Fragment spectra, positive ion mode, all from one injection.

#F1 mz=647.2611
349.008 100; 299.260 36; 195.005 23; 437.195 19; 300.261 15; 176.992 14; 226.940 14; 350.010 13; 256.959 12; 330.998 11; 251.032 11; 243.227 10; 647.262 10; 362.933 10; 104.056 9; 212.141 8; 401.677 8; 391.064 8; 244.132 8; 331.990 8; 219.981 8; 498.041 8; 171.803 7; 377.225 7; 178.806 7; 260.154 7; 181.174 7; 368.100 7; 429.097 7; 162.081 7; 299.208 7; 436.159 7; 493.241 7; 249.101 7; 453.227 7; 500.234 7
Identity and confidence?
Ion C24H50NaO14P2+, likely [M+Na]+ of C24H50O14P2; structure open. This scan alone may not settle the call. tR 5.9 min.
Candidates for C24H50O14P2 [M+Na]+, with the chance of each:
CCC(C)CCCCCCCCCCC(=O)OCC(O)COP(=O)(O)OCC(O)COP(=O)(O)OCC(O)CO (in silico), p=0.10
CCCCCCCCCCCCCCC(=O)OCC(O)COP(=O)(O)OCC(O)COP(=O)(O)OCC(O)CO (in silico), p=0.03
none of these, p=0.87

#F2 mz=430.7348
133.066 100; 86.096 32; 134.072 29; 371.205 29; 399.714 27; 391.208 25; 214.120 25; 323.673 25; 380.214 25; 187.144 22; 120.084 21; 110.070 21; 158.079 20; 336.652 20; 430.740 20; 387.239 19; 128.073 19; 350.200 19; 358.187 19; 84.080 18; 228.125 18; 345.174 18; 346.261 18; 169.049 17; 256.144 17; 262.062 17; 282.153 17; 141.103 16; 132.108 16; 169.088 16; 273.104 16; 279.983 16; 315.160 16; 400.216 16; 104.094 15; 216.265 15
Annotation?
Fragments with one fitting formula: 86.096 C5H12N+, 84.080 C5H10N+. Commonly read as 86.096 (leucine or isoleucine immonium), 84.080 (lysine or pipecolate immonium), though other structures fit. No formula scored well. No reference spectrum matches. tR 5.6 min.

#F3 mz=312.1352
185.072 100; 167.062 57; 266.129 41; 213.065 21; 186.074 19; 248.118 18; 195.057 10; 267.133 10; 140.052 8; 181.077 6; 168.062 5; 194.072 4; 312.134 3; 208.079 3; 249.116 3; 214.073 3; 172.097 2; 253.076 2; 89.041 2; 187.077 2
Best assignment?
Mass differences fit CH2O2 to 266.129, CH2O2 + H2O to 248.118. Tentatively CC(C)C(NC(=O)c1cc2c(cn1)[nH]c1ccccc12)C(=O)O (C17H17N3O3, [M+H]+). tR 5.7 min.
Candidates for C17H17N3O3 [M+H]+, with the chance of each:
CC(C)C(NC(=O)c1cc2c(cn1)[nH]c1ccccc12)C(=O)O, p=0.57
CC(C)C(NC(=O)c1nccc2c1[nH]c1ccccc12)C(=O)O (in silico), p=0.05
none of these, p=0.38

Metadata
Source given for the study: environmental samples
Acquired on: maXis
Preparation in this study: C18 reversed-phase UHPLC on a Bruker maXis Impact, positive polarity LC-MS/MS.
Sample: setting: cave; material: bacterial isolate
Data set: Cave Bacteria Metabolic Profiling
